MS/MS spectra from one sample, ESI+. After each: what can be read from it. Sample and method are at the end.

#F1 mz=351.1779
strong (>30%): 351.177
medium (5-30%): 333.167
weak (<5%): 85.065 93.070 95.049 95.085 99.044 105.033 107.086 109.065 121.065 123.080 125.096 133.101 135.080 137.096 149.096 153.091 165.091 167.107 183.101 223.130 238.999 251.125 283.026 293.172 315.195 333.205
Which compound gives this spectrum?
Likely formula C17H28O6 ([M+Na]+, ion C17H28NaO6+). Confidence 0.86. It comes off at 217 s.
Assigned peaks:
- 85.065 = C5H9O+
- 93.070 = C7H9+
- 95.049 = C6H7O+
- 95.085 = C7H11+
- 99.044 = C5H7O2+
- 105.033 = C7H5O+
- 107.086 = C8H11+
- 109.065 = C7H9O+
- 121.065 = C8H9O+
- 123.080 = C8H11O+
- 125.096 = C8H13O+
- 133.101 = C10H13+
- 135.080 = C9H11O+
- 137.096 = C9H13O+
- 149.096 = C10H13O+
- 153.091 = C9H13O2+
- 165.091 = C10H13O2+
- 167.107 = C10H15O2+
- 183.101 = C10H15O3+
- 223.130 = C11H20NaO3+
- 251.125 = C12H20NaO4+
- 293.172 = C15H26NaO4+ loss of C2H2O2
- 333.167 = C17H26NaO5+ loss of H2O
- 351.177 = C17H28NaO6+ precursor

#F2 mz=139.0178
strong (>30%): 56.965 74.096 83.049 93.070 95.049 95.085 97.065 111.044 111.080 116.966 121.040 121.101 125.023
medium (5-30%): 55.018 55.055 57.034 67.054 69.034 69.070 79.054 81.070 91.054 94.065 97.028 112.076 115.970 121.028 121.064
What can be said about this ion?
Low-mass fragments fit 57.034 C3H5O+, 55.055 C4H7+. It comes off at 221 s.

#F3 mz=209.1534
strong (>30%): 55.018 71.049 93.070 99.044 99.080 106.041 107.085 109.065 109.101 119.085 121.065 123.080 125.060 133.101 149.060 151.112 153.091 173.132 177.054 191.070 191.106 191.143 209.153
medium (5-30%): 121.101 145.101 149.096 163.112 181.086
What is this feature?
The ion is C13H21O2+. Possibly formed in the source. Confidence 1.00. It comes off at 230 s.
Assigned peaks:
- 55.018 = C3H3O+
- 71.049 = C4H7O+
- 93.070 = C7H9+
- 99.044 = C5H7O2+
- 99.080 = C6H11O+
- 106.041 = C7H6O+•
- 107.085 = C8H11+
- 109.065 = C7H9O+
- 109.101 = C8H13+
- 119.085 = C9H11+ loss of C4H10O2
- 121.065 = C8H9O+ loss of C5H12O
- 121.101 = C9H13+ loss of C4H8O2
- 123.080 = C8H11O+ loss of C5H10O
- 125.060 = C7H9O2+ loss of C6H12
- 133.101 = C10H13+ loss of C3H8O2
- 145.101 = C11H13+ loss of C2H8O2
- 149.096 = C10H13O+ loss of C3H8O
- 151.112 = C10H15O+ loss of C3H6O
- 153.091 = C9H13O2+ loss of C4H8
- 163.112 = C11H15O+ loss of C2H6O
- 173.132 = C13H17+ loss of 2 H2O
- 191.143 = C13H19O+ loss of H2O
- 209.153 = C13H21O2+ precursor

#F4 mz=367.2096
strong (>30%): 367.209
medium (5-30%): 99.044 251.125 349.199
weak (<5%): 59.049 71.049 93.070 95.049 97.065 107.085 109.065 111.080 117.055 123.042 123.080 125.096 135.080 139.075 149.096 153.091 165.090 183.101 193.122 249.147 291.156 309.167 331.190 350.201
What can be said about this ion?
Tentatively the lipid FA 18:2;O4 (C18H32O6, [M+Na]+). Confidence 0.56. It comes off at 234 s.
Assigned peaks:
- 59.049 = C3H7O+
- 71.049 = C4H7O+
- 93.070 = C7H9+
- 95.049 = C6H7O+
- 97.065 = C6H9O+
- 99.044 = C5H7O2+
- 107.085 = C8H11+
- 109.065 = C7H9O+
- 111.080 = C7H11O+
- 117.055 = C5H9O3+
- 123.042 = C5H8NaO2+
- 123.080 = C8H11O+
- 125.096 = C8H13O+
- 135.080 = C9H11O+
- 139.075 = C8H11O2+
- 149.096 = C10H13O+
- 153.091 = C9H13O2+
- 165.090 = C10H13O2+
- 183.101 = C10H15O3+
- 193.122 = C12H17O2+
- 251.125 = C12H20NaO4+
- 291.156 = C15H24NaO4+ loss of C3H8O2
- 309.167 = C15H26NaO5+ loss of C3H6O
- 349.199 = C18H30NaO5+ loss of H2O
- 367.209 = C18H32NaO6+ precursor

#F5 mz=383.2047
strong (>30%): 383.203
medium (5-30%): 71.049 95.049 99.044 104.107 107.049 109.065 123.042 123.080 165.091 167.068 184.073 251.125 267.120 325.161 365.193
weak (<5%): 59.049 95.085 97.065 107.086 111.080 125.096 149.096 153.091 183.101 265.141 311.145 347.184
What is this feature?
Mass differences fit H2O to 365.193, 2 H2O to 347.184. Low-mass fragments fit 153.091 C9H13O2+, 149.096 C10H13O+, 125.096 C8H13O+, 123.080 C8H11O+, 111.080 C7H11O+, 109.065 C7H9O+, 107.086 C8H11+, 107.049 C7H7O+, 104.107 C5H14NO+, 99.044 C5H7O2+, 97.065 C6H9O+, 95.085 C7H11+, 95.049 C6H7O+, 71.049 C4H7O+, 59.049 C3H7O+. Often a marker: 104.107 (choline); isomers are possible. It comes off at 236 s.

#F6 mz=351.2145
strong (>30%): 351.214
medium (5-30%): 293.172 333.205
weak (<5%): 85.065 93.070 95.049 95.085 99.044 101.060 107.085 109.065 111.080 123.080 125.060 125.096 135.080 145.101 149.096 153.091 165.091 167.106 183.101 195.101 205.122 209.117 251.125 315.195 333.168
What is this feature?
The ion is C20H31O5+. This scan alone may not settle the call. Confidence 0.93. It comes off at 238 s.
Assigned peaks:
- 85.065 = C5H9O+
- 93.070 = C7H9+
- 95.049 = C6H7O+
- 95.085 = C7H11+
- 99.044 = C5H7O2+
- 101.060 = C5H9O2+
- 107.085 = C8H11+
- 109.065 = C7H9O+
- 111.080 = C7H11O+
- 123.080 = C8H11O+
- 125.060 = C7H9O2+
- 125.096 = C8H13O+
- 135.080 = C9H11O+
- 145.101 = C11H13+
- 149.096 = C10H13O+
- 153.091 = C9H13O2+
- 165.091 = C10H13O2+
- 167.106 = C10H15O2+
- 183.101 = C10H15O3+
- 195.101 = C11H15O3+
- 205.122 = C13H17O2+
- 209.117 = C12H17O3+
- 315.195 = C20H27O3+ loss of 2 H2O
- 333.205 = C20H29O4+ loss of H2O
- 351.214 = C20H31O5+ precursor

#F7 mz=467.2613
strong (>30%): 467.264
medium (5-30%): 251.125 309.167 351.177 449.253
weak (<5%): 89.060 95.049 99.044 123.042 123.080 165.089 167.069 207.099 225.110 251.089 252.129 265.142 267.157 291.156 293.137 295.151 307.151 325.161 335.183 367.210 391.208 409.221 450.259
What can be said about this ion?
Likely formula C23H40O8 ([M+Na]+, ion C23H40NaO8+). This scan alone may not settle the call. Confidence 0.74. It comes off at 239 s.
Assigned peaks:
- 89.060 = C4H9O2+
- 95.049 = C6H7O+
- 99.044 = C5H7O2+
- 123.042 = C5H8NaO2+
- 123.080 = C8H11O+
- 165.089 = C8H14NaO2+
- 167.069 = C7H12NaO3+
- 207.099 = C10H16NaO3+
- 225.110 = C10H18NaO4+
- 251.089 = C11H16NaO5+
- 251.125 = C12H20NaO4+
- 267.157 = C13H24NaO4+
- 291.156 = C15H24NaO4+
- 295.151 = C14H24NaO5+
- 307.151 = C15H24NaO5+
- 309.167 = C15H26NaO5+
- 325.161 = C15H26NaO6+
- 335.183 = C17H28NaO5+
- 351.177 = C17H28NaO6+
- 367.210 = C18H32NaO6+
- 391.208 = C20H32NaO6+ loss of C3H8O2
- 467.264 = C23H40NaO8+ precursor

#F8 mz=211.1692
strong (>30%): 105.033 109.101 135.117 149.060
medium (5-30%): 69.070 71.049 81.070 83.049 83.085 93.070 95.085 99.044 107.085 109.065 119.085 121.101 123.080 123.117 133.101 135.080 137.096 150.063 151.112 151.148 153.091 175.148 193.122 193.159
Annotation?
Likely formula C13H22O2 ([M+H]+, ion C13H23O2+). Confidence 0.98. It comes off at 242 s.
Assigned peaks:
- 69.070 = C5H9+
- 71.049 = C4H7O+
- 81.070 = C6H9+
- 83.049 = C5H7O+
- 83.085 = C6H11+
- 93.070 = C7H9+
- 95.085 = C7H11+
- 99.044 = C5H7O2+
- 107.085 = C8H11+
- 109.065 = C7H9O+
- 109.101 = C8H13+
- 121.101 = C9H13+ loss of C4H10O2
- 123.080 = C8H11O+ loss of C5H12O
- 123.117 = C9H15+ loss of C4H8O2
- 133.101 = C10H13+ loss of C3H10O2
- 135.117 = C10H15+ loss of C3H8O2
- 137.096 = C9H13O+ loss of C4H10O
- 151.112 = C10H15O+ loss of C3H8O
- 151.148 = C11H19+ loss of C2H4O2
- 153.091 = C9H13O2+ loss of C4H10
- 175.148 = C13H19+ loss of 2 H2O
- 193.159 = C13H21O+ loss of H2O

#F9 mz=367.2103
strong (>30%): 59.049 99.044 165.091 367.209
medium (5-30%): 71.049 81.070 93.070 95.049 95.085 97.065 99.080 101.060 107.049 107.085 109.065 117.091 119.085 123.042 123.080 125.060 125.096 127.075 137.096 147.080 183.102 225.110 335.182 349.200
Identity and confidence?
Ion formula probably C20H31O6+. This scan alone may not settle the call. Confidence 0.84. It comes off at 244 s.
Assigned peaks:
- 59.049 = C3H7O+
- 71.049 = C4H7O+
- 81.070 = C6H9+
- 93.070 = C7H9+
- 95.049 = C6H7O+
- 95.085 = C7H11+
- 97.065 = C6H9O+
- 99.044 = C5H7O2+
- 99.080 = C6H11O+
- 101.060 = C5H9O2+
- 107.049 = C7H7O+
- 107.085 = C8H11+
- 109.065 = C7H9O+
- 117.091 = C6H13O2+
- 119.085 = C9H11+
- 123.080 = C8H11O+
- 125.060 = C7H9O2+
- 125.096 = C8H13O+
- 127.075 = C7H11O2+
- 137.096 = C9H13O+
- 147.080 = C10H11O+
- 165.091 = C10H13O2+
- 183.102 = C10H15O3+
- 349.200 = C20H29O5+ loss of H2O
- 367.209 = C20H31O6+ precursor

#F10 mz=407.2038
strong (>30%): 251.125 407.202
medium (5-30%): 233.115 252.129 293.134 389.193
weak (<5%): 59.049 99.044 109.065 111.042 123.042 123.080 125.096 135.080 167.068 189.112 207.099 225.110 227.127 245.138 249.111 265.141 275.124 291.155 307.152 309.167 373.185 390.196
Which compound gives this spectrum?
Ion formula probably C20H32NaO7+. This scan alone may not settle the call. Confidence 0.76. It comes off at 245 s.
Assigned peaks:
- 167.068 = C7H12NaO3+
- 233.115 = C12H18NaO3+
- 251.125 = C12H20NaO4+
- 265.141 = C13H22NaO4+
- 389.193 = C20H30NaO6+ loss of H2O
- 407.202 = C20H32NaO7+ precursor

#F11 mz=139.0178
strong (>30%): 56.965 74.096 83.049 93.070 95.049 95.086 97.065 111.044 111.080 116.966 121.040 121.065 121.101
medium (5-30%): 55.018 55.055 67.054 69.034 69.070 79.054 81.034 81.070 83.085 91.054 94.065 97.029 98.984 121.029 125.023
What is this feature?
Low-mass fragments fit 55.055 C4H7+. It comes off at 245 s.

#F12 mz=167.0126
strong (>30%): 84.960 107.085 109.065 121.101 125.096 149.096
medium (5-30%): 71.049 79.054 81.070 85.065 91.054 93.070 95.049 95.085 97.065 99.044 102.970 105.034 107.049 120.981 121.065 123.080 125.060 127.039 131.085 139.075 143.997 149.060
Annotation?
Likely inorganic or metal-containing ion. This scan alone may not settle the call. Confidence 0.78. It comes off at 247 s.

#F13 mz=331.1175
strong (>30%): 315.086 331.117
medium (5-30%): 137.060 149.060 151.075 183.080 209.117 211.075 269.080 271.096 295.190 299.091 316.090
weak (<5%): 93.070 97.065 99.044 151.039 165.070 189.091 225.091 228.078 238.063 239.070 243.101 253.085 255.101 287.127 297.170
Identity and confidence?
Likely formula C18H18O6 ([M+H]+, ion C18H19O6+). This scan alone may not settle the call. Confidence 0.86. It comes off at 252 s.
Assigned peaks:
- 93.070 = C7H9+
- 97.065 = C6H9O+
- 99.044 = C5H7O2+
- 137.060 = C8H9O2+
- 149.060 = C9H9O2+
- 151.039 = C8H7O3+
- 151.075 = C9H11O2+
- 165.070 = C13H9+
- 183.080 = C13H11O+
- 189.091 = C12H13O2+
- 211.075 = C14H11O2+
- 225.091 = C15H13O2+
- 238.063 = C15H10O3+•
- 239.070 = C15H11O3+ loss of C3H8O3
- 243.101 = C15H15O3+ loss of C3H4O3
- 253.085 = C16H13O3+ loss of C2H6O3
- 255.101 = C16H15O3+ loss of C2H4O3
- 269.080 = C16H13O4+ loss of C2H6O2
- 271.096 = C16H15O4+ loss of C2H4O2
- 287.127 = C17H19O4+ loss of CO2
- 299.091 = C17H15O5+ loss of CH4O
- 315.086 = C17H15O6+ loss of CH4
- 331.117 = C18H19O6+ precursor

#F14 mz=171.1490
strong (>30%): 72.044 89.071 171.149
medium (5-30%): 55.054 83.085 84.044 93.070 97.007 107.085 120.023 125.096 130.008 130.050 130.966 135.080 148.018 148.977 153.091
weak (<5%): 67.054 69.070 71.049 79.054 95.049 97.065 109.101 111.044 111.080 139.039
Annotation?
Likely formula C9H18N2O ([M+H]+, ion C9H19N2O+). Confidence 0.88. It comes off at 253 s.
Structure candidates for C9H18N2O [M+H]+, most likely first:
- 0.14 3-Cyclohexyl-1,1-dimethylurea, CN(C)C(=O)NC1CCCCC1
- 0.86 something else
Assigned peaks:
- 55.054 = C4H7+
- 67.054 = C5H7+
- 69.070 = C5H9+
- 71.049 = C4H7O+
- 72.044 = C3H6NO+ loss of C6H13N
- 79.054 = C6H7+ loss of C3H12N2O
- 83.085 = C6H11+ loss of C3H8N2O
- 84.044 = C4H6NO+ loss of C5H13N
- 89.071 = C3H9N2O+ loss of C6H10
- 93.070 = C7H9+ loss of C2H10N2O
- 97.065 = C6H9O+ loss of C3H10N2
- 107.085 = C8H11+ loss of CH8N2O
- 109.101 = C8H13+ loss of CH6N2O
- 111.080 = C7H11O+ loss of C2H8N2
- 125.096 = C8H13O+ loss of CH6N2
- 171.149 = C9H19N2O+ precursor

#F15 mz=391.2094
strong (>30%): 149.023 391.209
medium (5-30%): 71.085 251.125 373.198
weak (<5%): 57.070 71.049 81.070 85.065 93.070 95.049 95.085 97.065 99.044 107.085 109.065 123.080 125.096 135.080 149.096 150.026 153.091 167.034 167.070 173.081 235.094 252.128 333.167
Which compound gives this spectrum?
Likely formula C20H32O6 ([M+Na]+, ion C20H32NaO6+). Confidence 0.73. It comes off at 253 s.
Assigned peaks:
- 57.070 = C4H9+
- 71.085 = C5H11+
- 99.044 = C5H7O2+
- 109.065 = C7H9O+
- 123.080 = C8H11O+
- 125.096 = C8H13O+
- 149.023 = C8H5O3+
- 167.034 = C8H7O4+
- 173.081 = C8H13O4+
- 235.094 = C11H16NaO4+
- 251.125 = C12H20NaO4+
- 333.167 = C17H26NaO5+ loss of C3H6O
- 373.198 = C20H30NaO5+ loss of H2O
- 391.209 = C20H32NaO6+ precursor

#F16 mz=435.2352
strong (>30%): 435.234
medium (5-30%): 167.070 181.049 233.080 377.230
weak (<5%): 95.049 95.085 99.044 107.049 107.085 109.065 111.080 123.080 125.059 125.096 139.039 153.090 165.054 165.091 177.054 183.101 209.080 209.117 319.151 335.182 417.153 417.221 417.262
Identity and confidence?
Ion formula probably C22H36NaO7+. Confidence 0.56. It comes off at 253 s.
Assigned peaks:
- 95.049 = C6H7O+
- 95.085 = C7H11+
- 99.044 = C5H7O2+
- 107.049 = C7H7O+
- 107.085 = C8H11+
- 109.065 = C7H9O+
- 111.080 = C7H11O+
- 123.080 = C8H11O+
- 125.059 = C7H9O2+
- 125.096 = C8H13O+
- 139.039 = C7H7O3+
- 153.090 = C9H13O2+
- 165.054 = C9H9O3+
- 165.091 = C10H13O2+
- 167.070 = C9H11O3+
- 177.054 = C10H9O3+
- 181.049 = C9H9O4+
- 183.101 = C10H15O3+
- 209.080 = C11H13O4+
- 209.117 = C12H17O3+
- 233.080 = C13H13O4+
- 319.151 = C16H24NaO5+
- 335.182 = C17H28NaO5+
- 377.230 = C20H34NaO5+ loss of C2H2O2
- 435.234 = C22H36NaO7+ precursor

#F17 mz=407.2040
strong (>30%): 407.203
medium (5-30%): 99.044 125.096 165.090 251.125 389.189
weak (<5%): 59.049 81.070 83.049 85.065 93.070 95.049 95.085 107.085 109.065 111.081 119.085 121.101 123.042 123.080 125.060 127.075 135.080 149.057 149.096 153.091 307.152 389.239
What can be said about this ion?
Likely formula C20H32O7 ([M+Na]+, ion C20H32NaO7+). Confidence 0.90. It comes off at 256 s.
Assigned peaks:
- 59.049 = C3H7O+
- 81.070 = C6H9+
- 83.049 = C5H7O+
- 85.065 = C5H9O+
- 93.070 = C7H9+
- 95.049 = C6H7O+
- 95.085 = C7H11+
- 99.044 = C5H7O2+
- 107.085 = C8H11+
- 109.065 = C7H9O+
- 111.081 = C7H11O+
- 119.085 = C9H11+
- 121.101 = C9H13+
- 123.042 = C5H8NaO2+
- 123.080 = C8H11O+
- 125.060 = C7H9O2+
- 125.096 = C8H13O+
- 127.075 = C7H11O2+
- 135.080 = C9H11O+
- 149.057 = C7H10NaO2+
- 149.096 = C10H13O+
- 153.091 = C9H13O2+
- 165.090 = C10H13O2+
- 251.125 = C12H20NaO4+
- 307.152 = C15H24NaO5+
- 407.203 = C20H32NaO7+ precursor

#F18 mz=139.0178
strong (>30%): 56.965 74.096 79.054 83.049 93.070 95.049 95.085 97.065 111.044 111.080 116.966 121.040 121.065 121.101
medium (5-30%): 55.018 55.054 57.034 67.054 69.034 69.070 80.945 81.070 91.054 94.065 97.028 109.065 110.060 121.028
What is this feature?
Low-mass fragments fit 57.034 C3H5O+, 55.054 C4H7+. It comes off at 256 s.

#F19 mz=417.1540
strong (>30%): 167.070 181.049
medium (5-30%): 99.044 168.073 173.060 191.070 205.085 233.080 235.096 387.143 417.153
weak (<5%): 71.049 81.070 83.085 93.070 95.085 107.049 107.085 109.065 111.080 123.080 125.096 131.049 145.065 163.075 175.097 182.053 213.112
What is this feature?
Likely formula C22H24O8 ([M+H]+, ion C22H25O8+). Confidence 0.79. It comes off at 256 s.
Structure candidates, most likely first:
- 0.07 COc1cc(C2OCC3C(c4cc(OC)c5c(c4)OCO5)OCC23)cc(OC)c1O as [M+H]+
- 0.04 COc1cc(C2OCC3C(c4cc(OC)c(O)c(OC)c4)OCC23)cc(C=O)c1O as [M+H]+
- 0.04 Ciwujiatone, COc1cc(C(=O)C2COC(c3cc(OC)c(O)c(OC)c3)C2CO)cc(OC)c1O as [M+H-H2O]+
- 0.04 1-Acetoxypinoresinol, COc1cc(C2OCC3(OC(C)=O)C(c4ccc(O)c(OC)c4)OCC23)ccc1O as [M+H]+
- 0.81 something else
Assigned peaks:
- 71.049 = C4H7O+
- 99.044 = C5H7O2+
- 167.070 = C9H11O3+
- 173.060 = C11H9O2+
- 181.049 = C9H9O4+
- 191.070 = C11H11O3+
- 205.085 = C12H13O3+
- 233.080 = C13H13O4+
- 235.096 = C13H15O4+
- 387.143 = C21H23O7+ loss of CH2O
- 417.153 = C22H25O8+ precursor

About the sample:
Source given for the study: built environment
Instrument: Q Exactive
Setting: research building
Surface location: floor_Lab
Material: linoleum surface swab
Extract: 50% ethanol
Method: C18 positive ESI Q Exactive Plus
Project: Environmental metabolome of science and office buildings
Tags: built environment
Accession: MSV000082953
